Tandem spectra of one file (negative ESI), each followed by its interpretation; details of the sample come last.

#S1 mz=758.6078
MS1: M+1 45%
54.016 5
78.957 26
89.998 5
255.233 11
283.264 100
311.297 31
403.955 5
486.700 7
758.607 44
Tentatively the lipid PE O-38:1 (C43H86NO7P, [M-H]-). Retention time: 14.6 min. CE 40.
Peak formulas, by exact mass: 255.233: C16H31O2-; 283.264: C18H35O2-; 758.607: precursor

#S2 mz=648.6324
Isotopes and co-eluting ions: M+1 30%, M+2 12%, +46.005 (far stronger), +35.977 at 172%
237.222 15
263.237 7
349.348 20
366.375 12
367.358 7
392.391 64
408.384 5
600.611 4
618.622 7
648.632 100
Tentatively the lipid Cer 42:1;O2 (C42H83NO3, [M-H]-). Retention time: 14.8 min. CE 40.

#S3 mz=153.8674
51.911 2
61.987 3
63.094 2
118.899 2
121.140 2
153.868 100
Reads as inorganic or metal-containing ion. Retention time: 17.4 min. CE 40.

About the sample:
Source: Mus musculus
MS platform: Thermo Q Exactive Plus Orbitrap
Sample metadata: genotype: Fgf21 floxed control (wild type); treatment: sham surgery (control); material: heart; time: 3 days post-surgery; method: negative ion mode, reversed phase C18; chromatography: Reversed phase; ACQUITY UPLC CSH C18 (100 x 2.1mm,1.7um)
Data set: Lipidomic signatures of hepato-cardiac FGF21 signaling in pressure overload- induced cardiac hypertrophy
